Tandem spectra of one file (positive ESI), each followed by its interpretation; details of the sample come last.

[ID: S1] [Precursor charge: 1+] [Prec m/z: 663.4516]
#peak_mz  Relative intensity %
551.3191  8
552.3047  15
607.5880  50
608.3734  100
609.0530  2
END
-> The ion is C42H64O4P+. A better scan would help confirm this. Much of the strong signal is not assigned to this ion. It comes off at 21.1 min.

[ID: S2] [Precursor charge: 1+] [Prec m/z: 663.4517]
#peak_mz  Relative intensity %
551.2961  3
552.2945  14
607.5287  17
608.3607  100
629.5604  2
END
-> The ion is C42H64O4P+. A better scan would help confirm this. Much of the strong signal is not assigned to this ion. It comes off at 21.2 min.

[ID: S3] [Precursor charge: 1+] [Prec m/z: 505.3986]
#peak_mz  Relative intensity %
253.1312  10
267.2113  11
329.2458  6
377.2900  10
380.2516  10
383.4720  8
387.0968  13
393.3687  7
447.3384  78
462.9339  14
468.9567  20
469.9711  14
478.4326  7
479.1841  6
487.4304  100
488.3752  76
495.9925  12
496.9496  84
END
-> Tentative composition C30H53N2O4+. A better scan would help confirm this. It comes off at 21.7 min.

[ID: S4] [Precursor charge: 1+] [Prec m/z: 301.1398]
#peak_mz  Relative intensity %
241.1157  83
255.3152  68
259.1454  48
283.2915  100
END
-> The ion is C16H22NaO4+. This ion alone may not settle the call. It comes off at 21.2 min.

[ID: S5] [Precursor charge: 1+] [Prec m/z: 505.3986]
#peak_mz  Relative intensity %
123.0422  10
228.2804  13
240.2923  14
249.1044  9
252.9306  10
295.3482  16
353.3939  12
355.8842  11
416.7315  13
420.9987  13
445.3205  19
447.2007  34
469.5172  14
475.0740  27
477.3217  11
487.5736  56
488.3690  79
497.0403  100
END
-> Tentative composition C30H53N2O4+. A better scan would help confirm this. It comes off at 21.4 min.

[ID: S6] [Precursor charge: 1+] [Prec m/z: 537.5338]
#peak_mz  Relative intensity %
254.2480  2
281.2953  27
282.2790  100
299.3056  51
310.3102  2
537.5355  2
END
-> Likely N-[2-(hexadecanoylamino)ethyl]hexadecanamide, CCCCCCCCCCCCCCCC(=O)NCCNC(=O)CCCCCCCCCCCCCCC or a close isomer (C34H68N2O2, [M+H]+). Class: Fatty Acyls. Confidence 0.72. It comes off at 21.3 min.
Ranked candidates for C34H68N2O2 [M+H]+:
  N-[2-(hexadecanoylamino)ethyl]hexadecanamide, CCCCCCCCCCCCCCCC(=O)NCCNC(=O)CCCCCCCCCCCCCCC (72%)
  2-hexyl-N-[2-(2-hexyldecanoylamino)ethyl]decanamide, CCCCCCCCC(CCCCCC)C(=O)NCCNC(=O)C(CCCCCC)CCCCCCCC (4%)
  none of these (24%)
Annotated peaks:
  537.5355 C34H69N2O2+ (precursor)
  299.3056 C18H39N2O+
  282.2790 C18H36NO+
  281.2953 C18H37N2+

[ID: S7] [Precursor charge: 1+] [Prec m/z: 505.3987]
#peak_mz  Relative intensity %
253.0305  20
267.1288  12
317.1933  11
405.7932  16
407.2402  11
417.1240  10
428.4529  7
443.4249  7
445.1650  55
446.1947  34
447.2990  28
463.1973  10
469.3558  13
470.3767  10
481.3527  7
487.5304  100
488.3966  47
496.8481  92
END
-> Tentative composition C30H53N2O4+. A better scan would help confirm this. Much of the strong signal is not assigned to this ion. It comes off at 21.6 min.

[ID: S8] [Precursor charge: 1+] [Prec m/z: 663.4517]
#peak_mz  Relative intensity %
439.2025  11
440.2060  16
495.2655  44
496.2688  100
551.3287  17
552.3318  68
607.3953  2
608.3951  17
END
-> The ion is C42H64O4P+. A better scan would help confirm this. It comes off at 21.2 min.

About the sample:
MS platform: LTQ Velos ETD
Sample: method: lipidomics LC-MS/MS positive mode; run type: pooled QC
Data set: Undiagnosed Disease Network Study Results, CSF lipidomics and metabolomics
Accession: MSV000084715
